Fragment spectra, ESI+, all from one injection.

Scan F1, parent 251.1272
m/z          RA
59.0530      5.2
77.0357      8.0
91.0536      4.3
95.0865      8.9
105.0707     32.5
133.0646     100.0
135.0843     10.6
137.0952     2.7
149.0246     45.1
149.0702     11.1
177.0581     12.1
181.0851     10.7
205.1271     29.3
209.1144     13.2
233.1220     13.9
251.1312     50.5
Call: Mass differences fit C6H10O4 to 105.0707. Formula candidates: C14H19O4+, score 0.65. The first would be C14H18O4 as [M+H]+. Under C14H19O4+: assigned ions: 181.0851 C10H13O3+, 149.0246 C8H5O3+, 133.0646 C9H9O+, 105.0707 C8H9+, 95.0865 C7H11+, 91.0536 C7H7+. tR 1.0 min.

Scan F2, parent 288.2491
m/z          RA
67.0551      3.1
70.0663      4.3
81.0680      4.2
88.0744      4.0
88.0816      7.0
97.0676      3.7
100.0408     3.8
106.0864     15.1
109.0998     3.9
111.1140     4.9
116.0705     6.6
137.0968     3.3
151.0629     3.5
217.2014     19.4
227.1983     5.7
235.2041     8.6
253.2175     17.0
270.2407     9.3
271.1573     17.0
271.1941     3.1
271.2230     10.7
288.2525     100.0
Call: Mass differences fit NH3 to 271.2230, H2O to 270.2407. Low-mass fragments fit 70.0663 C4H8N+, 67.0551 C5H7+. Possible markers: 70.0663 (proline immonium). tR 1.0 min.

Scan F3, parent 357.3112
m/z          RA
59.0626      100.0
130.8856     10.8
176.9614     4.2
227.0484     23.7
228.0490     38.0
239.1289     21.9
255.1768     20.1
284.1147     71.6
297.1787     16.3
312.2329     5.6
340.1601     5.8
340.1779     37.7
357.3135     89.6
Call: Ion formula probably C20H41N2O3+. This ion alone may not settle the call. tR 1.0 min.

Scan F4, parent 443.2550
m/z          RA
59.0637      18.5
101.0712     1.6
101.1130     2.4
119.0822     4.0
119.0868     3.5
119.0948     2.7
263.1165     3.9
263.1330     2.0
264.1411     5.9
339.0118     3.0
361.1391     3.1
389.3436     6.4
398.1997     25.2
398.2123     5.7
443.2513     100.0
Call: Mass differences fit C2H7N to 398.1997. Low-mass fragments fit 119.0868 C9H11+, 101.0712 C4H9N2O+. tR 1.0 min.

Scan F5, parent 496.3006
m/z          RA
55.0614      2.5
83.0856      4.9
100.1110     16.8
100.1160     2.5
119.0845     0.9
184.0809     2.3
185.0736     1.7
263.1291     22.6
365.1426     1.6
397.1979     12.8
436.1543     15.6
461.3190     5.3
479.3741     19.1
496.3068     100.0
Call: Low-mass fragments fit 100.1110 C6H14N+, 83.0856 C6H11+. tR 1.0 min.

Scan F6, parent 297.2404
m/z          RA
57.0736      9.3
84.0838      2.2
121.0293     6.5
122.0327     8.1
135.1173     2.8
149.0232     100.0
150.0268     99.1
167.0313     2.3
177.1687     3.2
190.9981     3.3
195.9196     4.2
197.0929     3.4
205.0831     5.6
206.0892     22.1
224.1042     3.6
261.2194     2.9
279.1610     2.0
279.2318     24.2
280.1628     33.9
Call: Ion formula probably C18H33O3+. A better scan would help confirm this. Some main peaks are unassigned, so the spectrum may be mixed. tR 1.1 min.

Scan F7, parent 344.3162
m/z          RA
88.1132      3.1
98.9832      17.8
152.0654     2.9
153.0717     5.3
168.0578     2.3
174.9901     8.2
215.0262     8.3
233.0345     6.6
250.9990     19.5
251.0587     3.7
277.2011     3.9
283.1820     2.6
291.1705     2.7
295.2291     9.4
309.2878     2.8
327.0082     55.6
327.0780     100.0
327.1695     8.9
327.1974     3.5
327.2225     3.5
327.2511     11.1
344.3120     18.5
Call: Ion formula probably C20H42NO3+. Some main peaks are unassigned, so the spectrum may be mixed. tR 1.1 min.

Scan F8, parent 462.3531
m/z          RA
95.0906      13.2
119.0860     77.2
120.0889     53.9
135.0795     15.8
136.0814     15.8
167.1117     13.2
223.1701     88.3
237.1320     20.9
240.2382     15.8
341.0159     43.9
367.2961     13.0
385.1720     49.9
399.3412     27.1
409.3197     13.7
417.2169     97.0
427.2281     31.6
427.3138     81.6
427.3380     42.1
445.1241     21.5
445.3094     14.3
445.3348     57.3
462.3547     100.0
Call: Low-mass fragments fit 119.0860 C9H11+. tR 1.1 min.

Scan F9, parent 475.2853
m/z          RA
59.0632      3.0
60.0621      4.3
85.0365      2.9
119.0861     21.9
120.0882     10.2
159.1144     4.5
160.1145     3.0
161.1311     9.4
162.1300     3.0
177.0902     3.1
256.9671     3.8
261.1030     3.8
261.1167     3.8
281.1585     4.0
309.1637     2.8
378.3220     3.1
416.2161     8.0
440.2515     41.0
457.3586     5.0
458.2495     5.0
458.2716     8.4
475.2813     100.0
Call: Mass differences fit H2O + NH3 to 440.2515, C3H9N to 416.2161. Low-mass fragments fit 119.0861 C9H11+. tR 1.1 min.

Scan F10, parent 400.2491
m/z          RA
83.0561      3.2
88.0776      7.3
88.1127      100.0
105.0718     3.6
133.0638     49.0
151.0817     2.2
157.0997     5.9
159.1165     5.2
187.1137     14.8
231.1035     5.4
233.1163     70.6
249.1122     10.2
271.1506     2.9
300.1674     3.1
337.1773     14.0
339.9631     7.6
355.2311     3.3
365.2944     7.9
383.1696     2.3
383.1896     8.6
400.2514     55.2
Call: Low-mass fragments fit 159.1165 C12H15+, 88.1127 C5H14N+. Formula candidates: C24H34NO4+, score 0.13. tR 1.1 min.

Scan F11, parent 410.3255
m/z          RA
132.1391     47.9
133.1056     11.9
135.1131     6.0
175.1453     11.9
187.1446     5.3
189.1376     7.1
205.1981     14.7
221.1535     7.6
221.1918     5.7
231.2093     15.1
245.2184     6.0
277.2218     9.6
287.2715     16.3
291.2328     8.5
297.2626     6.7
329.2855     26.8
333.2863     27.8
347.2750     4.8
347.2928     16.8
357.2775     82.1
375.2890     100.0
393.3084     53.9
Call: Ion formula probably C24H44NO4+. (p = 0.86). tR 1.1 min.
Peak formulas, by exact mass: 132.1391: C7H18NO+; 221.1535: C14H21O2+; 221.1918: C15H25O+; 231.2093: C17H27+; 291.2328: C19H31O2+; 329.2855: C23H37O+ (CH7NO3 lost); 347.2928: C23H39O2+ (CH5NO2 lost); 357.2775: C24H37O2+ (2 H2O + NH3 lost); 375.2890: C24H39O3+ (H2O + NH3 lost)

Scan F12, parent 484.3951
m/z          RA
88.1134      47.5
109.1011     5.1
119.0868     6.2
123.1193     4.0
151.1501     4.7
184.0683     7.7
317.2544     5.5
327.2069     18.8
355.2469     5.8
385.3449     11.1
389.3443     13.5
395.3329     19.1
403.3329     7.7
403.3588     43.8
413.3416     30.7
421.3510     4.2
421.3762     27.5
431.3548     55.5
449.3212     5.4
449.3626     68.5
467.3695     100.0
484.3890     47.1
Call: Mass differences fit NH3 to 467.3695. Low-mass fragments fit 109.1011 C8H13+. tR 1.1 min.

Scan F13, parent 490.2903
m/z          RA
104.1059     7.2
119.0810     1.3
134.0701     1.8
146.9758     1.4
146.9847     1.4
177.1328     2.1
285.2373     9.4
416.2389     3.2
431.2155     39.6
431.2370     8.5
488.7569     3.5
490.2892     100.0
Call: Probably LPC 14:0, C22H46NO7P, as [M+Na]+. This ion alone may not settle the call. (p = 0.71). tR 1.2 min.
Peak formulas, by exact mass: 431.2155: C19H37NaO7P+ (C3H9N lost); 490.2892: C22H46NNaO7P+ precursor

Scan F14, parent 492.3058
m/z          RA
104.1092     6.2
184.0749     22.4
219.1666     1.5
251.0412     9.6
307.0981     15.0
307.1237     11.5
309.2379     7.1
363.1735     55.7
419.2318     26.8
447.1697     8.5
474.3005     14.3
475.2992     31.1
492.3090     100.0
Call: Ion formula probably C24H47NO7P+. A better scan would help confirm this. tR 1.2 min.

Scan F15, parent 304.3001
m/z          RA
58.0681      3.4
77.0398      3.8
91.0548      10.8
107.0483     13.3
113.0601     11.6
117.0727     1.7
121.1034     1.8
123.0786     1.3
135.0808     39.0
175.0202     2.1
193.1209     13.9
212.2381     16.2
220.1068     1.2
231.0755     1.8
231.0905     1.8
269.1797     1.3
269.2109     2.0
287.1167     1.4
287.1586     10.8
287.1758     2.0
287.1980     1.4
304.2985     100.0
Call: Ion formula C21H38N+; adduct and structure open. tR 1.2 min.

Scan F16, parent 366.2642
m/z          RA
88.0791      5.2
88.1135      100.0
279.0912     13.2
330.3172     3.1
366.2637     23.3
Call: Ion formula probably C21H36NO4+. A better scan would help confirm this. tR 1.2 min.

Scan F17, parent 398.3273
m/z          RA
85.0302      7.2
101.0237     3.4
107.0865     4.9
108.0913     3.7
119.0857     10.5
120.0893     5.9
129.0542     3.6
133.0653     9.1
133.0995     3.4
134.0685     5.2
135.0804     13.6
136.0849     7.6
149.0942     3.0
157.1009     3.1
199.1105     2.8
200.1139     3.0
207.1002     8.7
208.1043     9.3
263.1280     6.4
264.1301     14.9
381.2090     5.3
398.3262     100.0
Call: Ion formula probably C23H44NO4+. tR 1.2 min.

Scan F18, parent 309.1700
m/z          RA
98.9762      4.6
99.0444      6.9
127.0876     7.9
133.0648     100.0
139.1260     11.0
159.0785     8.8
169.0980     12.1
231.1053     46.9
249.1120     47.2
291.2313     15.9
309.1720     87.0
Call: C17H25O5+; most likely C17H24O5 as [M+H]+. No structure assigned. A better scan would help confirm this. (p = 0.73). tR 1.2 min.
Peak formulas, by exact mass: 99.0444: C5H7O2+; 133.0648: C9H9O+; 249.1120: C14H17O4+ (C3H8O lost); 309.1720: C17H25O5+ precursor

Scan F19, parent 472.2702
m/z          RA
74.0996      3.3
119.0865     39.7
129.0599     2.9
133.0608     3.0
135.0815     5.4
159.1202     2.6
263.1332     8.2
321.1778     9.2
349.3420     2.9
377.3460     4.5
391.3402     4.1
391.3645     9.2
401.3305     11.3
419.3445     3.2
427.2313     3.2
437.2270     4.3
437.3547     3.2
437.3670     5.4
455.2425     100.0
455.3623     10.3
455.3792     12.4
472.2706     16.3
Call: Low-mass fragments fit 135.0815 C9H11O+, 119.0865 C9H11+. tR 1.2 min.

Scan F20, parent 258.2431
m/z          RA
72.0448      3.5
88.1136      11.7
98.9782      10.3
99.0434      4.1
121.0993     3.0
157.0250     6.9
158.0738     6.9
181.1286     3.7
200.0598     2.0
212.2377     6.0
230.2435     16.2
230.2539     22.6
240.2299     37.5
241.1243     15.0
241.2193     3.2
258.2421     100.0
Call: Ion formula probably C15H32NO2+. tR 1.3 min.

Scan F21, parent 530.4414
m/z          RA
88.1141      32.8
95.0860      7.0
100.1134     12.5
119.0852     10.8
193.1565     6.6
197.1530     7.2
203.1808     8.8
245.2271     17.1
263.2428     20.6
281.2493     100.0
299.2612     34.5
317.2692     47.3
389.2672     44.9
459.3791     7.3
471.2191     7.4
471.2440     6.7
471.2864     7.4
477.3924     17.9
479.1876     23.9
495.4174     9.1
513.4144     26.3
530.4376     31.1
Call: C30H60NO6+; most likely C30H56O6 as [M+NH4]+. No structure assigned. (p = 0.74). tR 1.3 min.
Peak formulas, by exact mass: 95.0860: C7H11+; 119.0852: C9H11+; 197.1530: C12H21O2+; 203.1808: C15H23+; 245.2271: C18H29+; 281.2493: C18H33O2+; 317.2692: C18H37O4+; 477.3924: C30H53O4+ (2 H2O + NH3 lost); 513.4144: C30H57O6+ (NH3 lost); 530.4376: C30H60NO6+ precursor

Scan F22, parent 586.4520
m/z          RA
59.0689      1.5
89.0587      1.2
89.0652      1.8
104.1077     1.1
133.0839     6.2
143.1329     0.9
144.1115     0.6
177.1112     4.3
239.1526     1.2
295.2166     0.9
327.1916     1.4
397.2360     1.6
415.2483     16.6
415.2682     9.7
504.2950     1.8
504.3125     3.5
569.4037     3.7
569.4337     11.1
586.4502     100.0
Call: Ion formula C29H64NO10+; adduct and structure open. A better scan would help confirm this. tR 1.3 min.

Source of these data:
Study design: Mice fed a 5% ethanol diet for 10 days were injected with adenovirus expressing shRNA against Bmal1 or a control shRNA (Lacz) to test how Bmal1 knockdown affects liver metabolism. Liver tissue from each group was pooled. Pooled plasma, lipid standards and pooled experiment samples served as QC and standards.
Run type: pooled QC
Method: positive mode
Title: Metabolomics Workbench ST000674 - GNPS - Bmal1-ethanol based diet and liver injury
